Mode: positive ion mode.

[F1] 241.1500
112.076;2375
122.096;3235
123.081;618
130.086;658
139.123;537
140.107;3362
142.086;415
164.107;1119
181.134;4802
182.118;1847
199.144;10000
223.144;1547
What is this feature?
Unknown. Retention 11.4 min.

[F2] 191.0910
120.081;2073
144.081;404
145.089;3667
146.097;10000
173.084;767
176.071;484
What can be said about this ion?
Low-mass fragments fit 120.081 C8H10N+. Retention 11.4 min.

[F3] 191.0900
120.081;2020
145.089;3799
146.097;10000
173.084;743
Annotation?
Not annotated. Retention 11.4 min.

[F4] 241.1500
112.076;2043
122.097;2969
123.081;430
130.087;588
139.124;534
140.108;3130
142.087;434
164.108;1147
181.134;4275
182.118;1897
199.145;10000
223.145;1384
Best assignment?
Unassigned. Retention 11.5 min.

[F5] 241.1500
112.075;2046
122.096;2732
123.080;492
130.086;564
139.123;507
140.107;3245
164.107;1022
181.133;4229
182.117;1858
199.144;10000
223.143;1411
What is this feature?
No confident match or formula. Retention 11.5 min.

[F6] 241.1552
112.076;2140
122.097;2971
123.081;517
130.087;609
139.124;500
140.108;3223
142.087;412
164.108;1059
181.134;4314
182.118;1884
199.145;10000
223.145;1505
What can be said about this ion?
C12H21N2O3+; most likely C12H20N2O3 as [M+H]+. No structure assigned. Retention 11.6 min.
Peak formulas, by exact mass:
- 112.076 C6H10NO+ (loss of C6H11NO2)
- 223.145 C12H19N2O2+ (loss of H2O)

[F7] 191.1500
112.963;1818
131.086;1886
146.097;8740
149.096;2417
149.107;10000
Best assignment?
Not annotated. Retention 11.7 min.

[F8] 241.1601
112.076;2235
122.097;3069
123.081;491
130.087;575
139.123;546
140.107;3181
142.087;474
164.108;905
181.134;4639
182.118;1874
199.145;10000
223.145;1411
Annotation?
Unknown. Retention 11.7 min.

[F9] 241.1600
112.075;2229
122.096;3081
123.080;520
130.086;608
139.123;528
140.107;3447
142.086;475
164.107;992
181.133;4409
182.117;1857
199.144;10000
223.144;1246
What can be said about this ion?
Not annotated. Retention 11.8 min.

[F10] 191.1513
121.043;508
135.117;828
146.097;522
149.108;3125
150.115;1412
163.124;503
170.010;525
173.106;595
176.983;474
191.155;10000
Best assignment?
C12H19N2+; most likely C12H18N2 as [M+H]+. No structure assigned. Retention 11.8 min.
Peak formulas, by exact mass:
- 135.117 C10H15+ (loss of C2H4N2)
- 146.097 C10H12N+ (loss of C2H7N)
- 149.108 C9H13N2+ (loss of C3H6)
- 163.124 C10H15N2+ (loss of C2H4)
- 191.155 precursor

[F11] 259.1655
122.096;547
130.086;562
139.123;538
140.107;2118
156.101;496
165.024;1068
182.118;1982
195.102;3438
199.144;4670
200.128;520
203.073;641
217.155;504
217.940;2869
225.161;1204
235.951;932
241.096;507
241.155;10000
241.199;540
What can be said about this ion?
C12H23N2O4+; most likely C12H22N2O4 as [M+H]+. No structure assigned. Retention 11.9 min.
Peak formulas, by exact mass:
- 156.101 C8H14NO2+ (loss of C4H9NO2)
- 195.102 C11H15O3+ (loss of CH8N2O)
- 200.128 C10H18NO3+ (loss of C2H5NO)
- 217.155 C10H21N2O3+ (loss of C2H2O)
- 241.155 C12H21N2O3+ (loss of H2O)

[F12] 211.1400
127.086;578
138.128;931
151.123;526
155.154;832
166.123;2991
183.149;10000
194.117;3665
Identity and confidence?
Low-mass fragments fit 155.154 C9H19N2+, 138.128 C9H16N+. Retention 12.1 min.

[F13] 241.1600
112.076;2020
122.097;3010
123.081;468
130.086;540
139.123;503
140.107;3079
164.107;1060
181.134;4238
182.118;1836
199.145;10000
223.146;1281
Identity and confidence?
Not annotated. Retention 12.2 min.

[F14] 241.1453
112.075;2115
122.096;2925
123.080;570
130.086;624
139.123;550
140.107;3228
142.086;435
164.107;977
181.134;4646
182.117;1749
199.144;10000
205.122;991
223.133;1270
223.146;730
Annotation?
Neutral losses: H2O to 223.133. Retention 12.3 min.

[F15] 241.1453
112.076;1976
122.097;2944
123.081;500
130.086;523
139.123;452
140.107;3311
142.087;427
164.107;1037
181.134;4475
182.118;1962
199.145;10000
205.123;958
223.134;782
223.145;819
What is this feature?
Unknown. Retention 12.3 min.

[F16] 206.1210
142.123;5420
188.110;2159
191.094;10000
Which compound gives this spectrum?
C9H20NO2S+; most likely C9H19NO2S as [M+H]+. No structure assigned. Much of the strong signal is not assigned to this ion. Retention 12.3 min.

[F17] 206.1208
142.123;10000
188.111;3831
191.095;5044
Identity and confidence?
C9H20NO2S+; most likely C9H19NO2S as [M+H]+. No structure assigned. Retention 12.4 min.
Peak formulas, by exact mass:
- 142.123 C8H16NO+ (loss of CH4OS)
- 188.111 C9H18NOS+ (loss of H2O)

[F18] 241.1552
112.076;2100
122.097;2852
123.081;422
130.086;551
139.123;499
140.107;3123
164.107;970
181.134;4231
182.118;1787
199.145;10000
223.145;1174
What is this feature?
C12H21N2O3+; most likely C12H20N2O3 as [M+H]+. No structure assigned. Retention 12.4 min.
Peak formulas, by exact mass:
- 112.076 C6H10NO+ (loss of C6H11NO2)
- 223.145 C12H19N2O2+ (loss of H2O)

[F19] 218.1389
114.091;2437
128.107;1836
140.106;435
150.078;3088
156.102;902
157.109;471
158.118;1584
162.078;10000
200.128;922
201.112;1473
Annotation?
Composition C10H20NO4+; not identified further. This scan alone may not settle the call. Retention 12.5 min.

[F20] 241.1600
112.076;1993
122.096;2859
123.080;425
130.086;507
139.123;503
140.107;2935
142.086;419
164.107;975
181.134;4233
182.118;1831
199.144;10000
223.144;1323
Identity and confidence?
Unknown. Retention 12.5 min.

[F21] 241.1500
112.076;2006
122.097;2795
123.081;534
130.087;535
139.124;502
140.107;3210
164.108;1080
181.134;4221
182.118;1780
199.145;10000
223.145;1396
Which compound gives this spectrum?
No annotation. Retention 12.5 min.

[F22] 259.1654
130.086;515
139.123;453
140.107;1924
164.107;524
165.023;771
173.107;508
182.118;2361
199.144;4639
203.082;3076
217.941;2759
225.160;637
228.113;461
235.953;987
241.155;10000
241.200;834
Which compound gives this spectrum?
C12H23N2O4+; most likely C12H22N2O4 as [M+H]+. No structure assigned. Retention 12.6 min.
Peak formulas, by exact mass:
- 173.107 C11H13N2+ (loss of CH10O4)
- 241.155 C12H21N2O3+ (loss of H2O)

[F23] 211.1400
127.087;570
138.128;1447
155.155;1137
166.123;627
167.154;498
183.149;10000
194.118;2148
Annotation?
Low-mass fragments fit 155.155 C9H19N2+, 138.128 C9H16N+. Retention 12.9 min.

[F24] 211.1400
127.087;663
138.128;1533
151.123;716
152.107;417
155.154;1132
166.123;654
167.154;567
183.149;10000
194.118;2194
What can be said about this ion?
Low-mass fragments fit 155.154 C9H19N2+, 138.128 C9H16N+. Retention 12.9 min.

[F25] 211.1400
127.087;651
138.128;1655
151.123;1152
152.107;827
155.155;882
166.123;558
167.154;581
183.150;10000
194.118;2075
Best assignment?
Low-mass fragments fit 138.128 C9H16N+. Retention 12.9 min.

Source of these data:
Sample origin: Actinomycetes
Study design: Actinomycete strains were extracted with different solvents and profiled by LC-MS/MS to mine peptides and other novel compounds. The design compares extracts of several strains and extraction fractions.
Sample metadata: extract: dichloromethane/methanol
Dataset: T ISH SEVEN STRAIN MODELLING
